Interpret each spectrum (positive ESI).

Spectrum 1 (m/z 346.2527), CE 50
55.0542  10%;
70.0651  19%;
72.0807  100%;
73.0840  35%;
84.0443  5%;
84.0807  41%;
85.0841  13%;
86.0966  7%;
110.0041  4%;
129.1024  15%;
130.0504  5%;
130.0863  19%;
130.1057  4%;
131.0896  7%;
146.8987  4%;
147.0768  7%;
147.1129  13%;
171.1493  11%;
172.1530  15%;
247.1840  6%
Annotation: Tentatively valylvalyllysine, CC(C)C(N)C(=O)NC(C(=O)NC(CCCCN)C(=O)O)C(C)C or a related isomer (C16H32N4O4, [M+H]+). Class: Polypeptides. What was isolated is the M+1 isotope of that ion. It comes off at 11.0 min.

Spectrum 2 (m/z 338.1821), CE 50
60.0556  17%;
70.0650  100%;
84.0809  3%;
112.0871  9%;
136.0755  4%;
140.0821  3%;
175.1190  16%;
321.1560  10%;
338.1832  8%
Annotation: Tentatively Arginyltyrosine, N=C(N)NCCCC(N)C(=O)NC(Cc1ccc(O)cc1)C(=O)O or a related isomer (C15H23N5O4, [M+H]+). Class: Carboxylic acids and derivatives. It comes off at 14.2 min.
Peak formulas, by exact mass: 338.1832: C15H24N5O4+ precursor | 321.1560: C15H21N4O4+ (NH3 lost) | 175.1190: C6H15N4O2+ | 136.0755: C8H10NO+ | 112.0871: C5H10N3+ | 70.0650: C4H8N+
Chance of each structure for C15H23N5O4 [M+H]+: Arginyltyrosine, N=C(N)NCCCC(N)C(=O)NC(Cc1ccc(O)cc1)C(=O)O 0.13 | Kyotorphin, N=C(N)NCCCC(NC(=O)C(N)Cc1ccc(O)cc1)C(=O)O 0.10 | not listed 0.77

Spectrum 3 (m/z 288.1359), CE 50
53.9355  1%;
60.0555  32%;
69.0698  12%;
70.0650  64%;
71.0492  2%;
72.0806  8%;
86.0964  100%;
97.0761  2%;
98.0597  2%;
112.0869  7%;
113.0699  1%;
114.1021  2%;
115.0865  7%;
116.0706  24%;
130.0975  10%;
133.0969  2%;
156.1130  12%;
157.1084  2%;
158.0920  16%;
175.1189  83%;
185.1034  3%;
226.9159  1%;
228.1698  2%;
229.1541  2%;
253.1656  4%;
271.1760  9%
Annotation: Small ions: 158.0920 C6H12N3O2+, 156.1130 C7H14N3O+, 130.0975 C5H12N3O+, 116.0706 C5H10NO2+, 115.0865 C5H11N2O+, 112.0869 C5H10N3+, 86.0964 C5H12N+, 72.0806 C4H10N+, 70.0650 C4H8N+, 69.0698 C5H9+. No confident formula. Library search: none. The spectrum may be mixed. It comes off at 11.3 min.

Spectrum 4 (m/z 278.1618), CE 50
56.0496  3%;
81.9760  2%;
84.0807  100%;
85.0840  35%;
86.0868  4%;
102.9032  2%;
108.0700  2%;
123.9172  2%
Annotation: Ion formula probably C11H22N3O5+. What was isolated is the M+2 isotope of that ion. It comes off at 14.6 min.

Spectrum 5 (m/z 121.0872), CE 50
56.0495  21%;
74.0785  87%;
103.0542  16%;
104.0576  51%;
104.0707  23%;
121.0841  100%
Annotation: Small ions: 56.0495 C3H6N+. No confident formula. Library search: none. The spectrum may be mixed. It comes off at 13.0 min.

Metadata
Organism or sample type: Escherichia coli
Mass spectrometer: Thermo Orbitrap Exploris 240
This injection: material: culture supernatant; dose: 4x MIC; time: 4 h; strain: clinical isolate
Dataset: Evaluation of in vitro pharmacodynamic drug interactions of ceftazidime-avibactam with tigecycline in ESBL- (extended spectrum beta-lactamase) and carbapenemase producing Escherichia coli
